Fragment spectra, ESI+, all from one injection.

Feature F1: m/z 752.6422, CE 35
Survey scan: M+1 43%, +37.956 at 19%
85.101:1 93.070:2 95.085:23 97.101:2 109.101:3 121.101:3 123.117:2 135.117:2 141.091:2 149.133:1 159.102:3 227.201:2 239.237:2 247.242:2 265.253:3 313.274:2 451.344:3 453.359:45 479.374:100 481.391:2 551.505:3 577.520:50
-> Assigned ions: 577.520 C37H69O4+, 479.374 C29H51O5+, 453.359 C27H49O5+. Best ion formula, uncertain: C45H86NO7+. RT = 9.4 min

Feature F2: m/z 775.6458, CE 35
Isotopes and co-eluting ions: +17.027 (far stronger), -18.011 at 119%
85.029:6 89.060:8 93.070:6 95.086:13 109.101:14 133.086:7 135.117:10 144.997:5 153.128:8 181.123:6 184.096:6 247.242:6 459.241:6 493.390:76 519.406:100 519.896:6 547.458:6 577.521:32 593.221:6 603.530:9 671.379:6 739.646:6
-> Low-mass fragments fit 153.128 C10H17O+, 109.101 C8H13+, 95.086 C7H11+. RT = 9.4 min

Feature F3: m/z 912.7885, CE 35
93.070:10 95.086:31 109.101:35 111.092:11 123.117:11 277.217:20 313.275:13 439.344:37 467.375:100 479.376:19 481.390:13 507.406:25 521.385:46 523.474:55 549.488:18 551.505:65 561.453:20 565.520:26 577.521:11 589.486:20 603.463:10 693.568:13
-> Low-mass fragments fit 123.117 C9H15+, 109.101 C8H13+, 95.086 C7H11+. RT = 9.4 min

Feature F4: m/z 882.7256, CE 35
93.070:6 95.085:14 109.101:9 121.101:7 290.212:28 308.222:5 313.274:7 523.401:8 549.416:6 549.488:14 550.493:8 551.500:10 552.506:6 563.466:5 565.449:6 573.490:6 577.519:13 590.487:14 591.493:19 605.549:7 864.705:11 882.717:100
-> Low-mass fragments fit 109.101 C8H13+, 95.085 C7H11+, 93.070 C7H9+. The spectrum may be mixed. RT = 9.4 min

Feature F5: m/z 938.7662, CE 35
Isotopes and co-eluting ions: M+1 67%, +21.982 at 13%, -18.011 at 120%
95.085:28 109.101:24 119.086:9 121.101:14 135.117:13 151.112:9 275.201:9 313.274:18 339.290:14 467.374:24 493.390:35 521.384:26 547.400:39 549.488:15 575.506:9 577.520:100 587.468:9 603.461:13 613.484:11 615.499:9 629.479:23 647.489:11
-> Low-mass fragments fit 151.112 C10H15O+, 109.101 C8H13+, 95.085 C7H11+. RT = 9.4 min

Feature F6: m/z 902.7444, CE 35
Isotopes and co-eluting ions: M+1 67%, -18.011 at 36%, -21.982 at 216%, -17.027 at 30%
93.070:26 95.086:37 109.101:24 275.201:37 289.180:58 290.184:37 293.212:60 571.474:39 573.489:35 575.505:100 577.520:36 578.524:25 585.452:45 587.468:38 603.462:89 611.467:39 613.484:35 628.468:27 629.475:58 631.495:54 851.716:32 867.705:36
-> Best ion formula, uncertain: C55H100NO8+. RT = 9.4 min

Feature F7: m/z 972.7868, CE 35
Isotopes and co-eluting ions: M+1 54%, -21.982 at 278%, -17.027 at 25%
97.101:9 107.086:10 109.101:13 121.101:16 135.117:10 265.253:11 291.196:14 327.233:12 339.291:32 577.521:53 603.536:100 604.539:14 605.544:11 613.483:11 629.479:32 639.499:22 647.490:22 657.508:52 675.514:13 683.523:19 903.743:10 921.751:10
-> Best ion formula, uncertain: C57H107NNaO9+. This ion alone may not settle the call. Confidence 0.86. RT = 9.4 min

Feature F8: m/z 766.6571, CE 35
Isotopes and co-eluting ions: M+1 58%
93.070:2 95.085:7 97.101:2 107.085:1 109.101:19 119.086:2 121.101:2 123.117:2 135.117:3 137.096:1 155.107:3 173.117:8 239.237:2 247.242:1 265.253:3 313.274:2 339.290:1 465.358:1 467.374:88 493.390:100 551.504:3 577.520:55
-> Assigned ions: 577.520 C37H69O4+, 493.390 C30H53O5+, 467.374 C28H51O5+, 173.117 C9H17O3+, 109.101 C8H13+, 95.085 C7H11+. Best ion formula, uncertain: C46H88NO7+. RT = 9.4 min

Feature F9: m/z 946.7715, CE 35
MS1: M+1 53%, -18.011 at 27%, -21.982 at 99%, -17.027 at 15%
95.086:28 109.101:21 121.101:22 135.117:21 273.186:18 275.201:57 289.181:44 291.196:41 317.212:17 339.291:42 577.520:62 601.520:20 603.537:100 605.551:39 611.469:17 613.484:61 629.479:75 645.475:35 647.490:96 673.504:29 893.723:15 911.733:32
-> Best ion formula, uncertain: C55H105NNaO9+. This ion alone may not settle the call. Confidence 0.79. RT = 9.4 min

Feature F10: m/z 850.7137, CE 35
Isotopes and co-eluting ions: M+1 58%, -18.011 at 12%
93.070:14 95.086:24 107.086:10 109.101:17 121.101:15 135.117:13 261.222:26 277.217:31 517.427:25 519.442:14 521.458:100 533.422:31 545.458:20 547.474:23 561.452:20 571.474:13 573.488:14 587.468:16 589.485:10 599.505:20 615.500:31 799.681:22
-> Peaks explained: 533.422 C33H57O5+, 521.458 C33H61O4+, 277.217 C18H29O2+, 261.222 C18H29O+. Best ion formula, uncertain: C51H96NO8+. RT = 9.4 min

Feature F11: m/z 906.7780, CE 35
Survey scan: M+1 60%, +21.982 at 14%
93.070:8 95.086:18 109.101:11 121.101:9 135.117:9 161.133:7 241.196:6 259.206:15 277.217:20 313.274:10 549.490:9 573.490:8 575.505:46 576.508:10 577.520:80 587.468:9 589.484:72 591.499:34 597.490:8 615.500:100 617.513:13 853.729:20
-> Fragment formulas: 589.484 C37H65O5+, 577.520 C37H69O4+. Best ion formula, uncertain: C55H104NO8+. Likely class: Glycerolipids. Confidence 0.89. RT = 9.4 min

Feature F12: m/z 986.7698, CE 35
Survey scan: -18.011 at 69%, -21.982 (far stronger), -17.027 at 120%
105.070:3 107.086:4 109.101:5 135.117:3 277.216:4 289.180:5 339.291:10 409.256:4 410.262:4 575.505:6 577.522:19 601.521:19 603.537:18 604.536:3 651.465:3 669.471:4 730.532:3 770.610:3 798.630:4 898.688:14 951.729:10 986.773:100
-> Precursor loses H2O + NH3 to 951.729. Low-mass fragments fit 109.101 C8H13+, 107.086 C8H11+, 105.070 C8H9+. RT = 9.4 min

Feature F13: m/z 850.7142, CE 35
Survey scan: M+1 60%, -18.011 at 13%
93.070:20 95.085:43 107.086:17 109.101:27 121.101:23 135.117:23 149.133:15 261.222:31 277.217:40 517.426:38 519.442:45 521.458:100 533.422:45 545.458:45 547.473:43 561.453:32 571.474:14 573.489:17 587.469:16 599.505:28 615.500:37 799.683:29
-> Assigned ions: 533.422 C33H57O5+, 521.458 C33H61O4+, 519.442 C33H59O4+. Best ion formula, uncertain: C51H96NO8+. RT = 9.4 min

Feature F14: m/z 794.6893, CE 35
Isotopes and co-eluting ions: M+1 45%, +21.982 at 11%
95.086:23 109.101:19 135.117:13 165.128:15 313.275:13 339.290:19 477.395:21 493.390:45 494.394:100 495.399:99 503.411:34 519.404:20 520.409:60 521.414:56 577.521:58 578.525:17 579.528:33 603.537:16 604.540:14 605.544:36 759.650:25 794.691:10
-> Fragment formulas: 759.650 C48H87O6+, 577.521 C37H69O4+, 493.390 C30H53O5+, 477.395 C30H53O4+, 339.290 C21H39O3+, 95.086 C7H11+. Best ion formula, uncertain: C48H92NO7+. RT = 9.4 min

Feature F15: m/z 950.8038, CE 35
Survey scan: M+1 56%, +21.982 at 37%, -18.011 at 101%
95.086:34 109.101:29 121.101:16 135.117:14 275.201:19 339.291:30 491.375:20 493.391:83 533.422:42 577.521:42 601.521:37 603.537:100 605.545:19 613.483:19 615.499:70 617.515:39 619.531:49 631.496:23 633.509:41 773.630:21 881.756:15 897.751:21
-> Peaks explained: 619.531 C39H71O5+, 603.537 C39H71O4+, 533.422 C33H57O5+, 493.391 C30H53O5+. Best ion formula, uncertain: C57H108NO9+. RT = 9.4 min

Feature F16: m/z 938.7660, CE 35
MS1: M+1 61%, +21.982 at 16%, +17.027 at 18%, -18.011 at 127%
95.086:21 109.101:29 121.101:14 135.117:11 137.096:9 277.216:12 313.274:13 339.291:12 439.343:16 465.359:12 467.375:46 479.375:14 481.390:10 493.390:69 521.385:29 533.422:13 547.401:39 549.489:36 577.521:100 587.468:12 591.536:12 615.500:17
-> Low-mass fragments fit 137.096 C9H13O+, 109.101 C8H13+, 95.086 C7H11+. RT = 9.4 min

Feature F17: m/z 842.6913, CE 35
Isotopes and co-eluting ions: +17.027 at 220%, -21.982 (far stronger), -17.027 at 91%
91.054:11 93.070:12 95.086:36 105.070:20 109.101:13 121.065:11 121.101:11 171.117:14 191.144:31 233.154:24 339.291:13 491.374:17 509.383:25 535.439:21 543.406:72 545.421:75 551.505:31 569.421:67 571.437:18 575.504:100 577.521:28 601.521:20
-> Low-mass fragments fit 171.117 C13H15+, 105.070 C8H9+, 95.086 C7H11+. RT = 9.4 min

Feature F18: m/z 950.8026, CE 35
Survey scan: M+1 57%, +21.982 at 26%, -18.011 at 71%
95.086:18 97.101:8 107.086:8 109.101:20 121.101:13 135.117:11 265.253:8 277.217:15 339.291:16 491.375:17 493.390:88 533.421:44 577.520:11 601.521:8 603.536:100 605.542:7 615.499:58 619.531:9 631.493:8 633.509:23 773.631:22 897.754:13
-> Fragments: 603.536 C39H71O4+, 493.390 C30H53O5+. Best ion formula, uncertain: C57H108NO9+. RT = 9.4 min

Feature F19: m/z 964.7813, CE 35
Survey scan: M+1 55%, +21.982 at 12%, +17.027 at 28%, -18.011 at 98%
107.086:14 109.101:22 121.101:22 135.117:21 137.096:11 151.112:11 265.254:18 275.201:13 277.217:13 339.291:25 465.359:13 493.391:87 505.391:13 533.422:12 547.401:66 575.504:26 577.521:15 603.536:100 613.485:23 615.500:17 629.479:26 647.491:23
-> Low-mass fragments fit 151.112 C10H15O+, 109.101 C8H13+, 107.086 C8H11+. RT = 9.4 min

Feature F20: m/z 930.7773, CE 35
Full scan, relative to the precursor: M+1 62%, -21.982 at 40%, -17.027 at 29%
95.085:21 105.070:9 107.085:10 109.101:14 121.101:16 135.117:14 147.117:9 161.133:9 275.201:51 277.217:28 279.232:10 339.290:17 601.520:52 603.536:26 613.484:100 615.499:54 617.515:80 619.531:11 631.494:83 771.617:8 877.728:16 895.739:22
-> Assigned ions: 631.494 C39H67O6+, 617.515 C39H69O5+, 615.499 C39H67O5+, 613.484 C39H65O5+. Best ion formula, uncertain: C57H104NO8+. RT = 9.4 min

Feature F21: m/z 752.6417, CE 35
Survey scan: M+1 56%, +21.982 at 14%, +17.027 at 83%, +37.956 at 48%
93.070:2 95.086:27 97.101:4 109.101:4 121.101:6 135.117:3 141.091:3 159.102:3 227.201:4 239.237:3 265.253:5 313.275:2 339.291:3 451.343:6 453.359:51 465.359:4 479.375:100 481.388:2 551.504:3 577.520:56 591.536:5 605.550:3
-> Peaks explained: 591.536 C38H71O4+, 577.520 C37H69O4+, 479.375 C29H51O5+, 453.359 C27H49O5+, 451.343 C27H47O5+, 95.086 C7H11+. Best ion formula, uncertain: C45H86NO7+. RT = 9.4 min

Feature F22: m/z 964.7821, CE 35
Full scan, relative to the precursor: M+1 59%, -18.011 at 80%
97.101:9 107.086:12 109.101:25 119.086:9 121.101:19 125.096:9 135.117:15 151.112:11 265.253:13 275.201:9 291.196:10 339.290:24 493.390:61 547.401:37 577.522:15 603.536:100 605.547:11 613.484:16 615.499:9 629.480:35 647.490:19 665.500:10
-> Low-mass fragments fit 151.112 C10H15O+, 109.101 C8H13+, 107.086 C8H11+. RT = 9.4 min

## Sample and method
Species: Homo sapiens
Instrument: Obitrap ID-X Tribrid
Material: tibial bone
Decomposition stage: Fresh
Clinical group: deceased body donor
Time: 2-10 days (fresh, pre-placement)
Method: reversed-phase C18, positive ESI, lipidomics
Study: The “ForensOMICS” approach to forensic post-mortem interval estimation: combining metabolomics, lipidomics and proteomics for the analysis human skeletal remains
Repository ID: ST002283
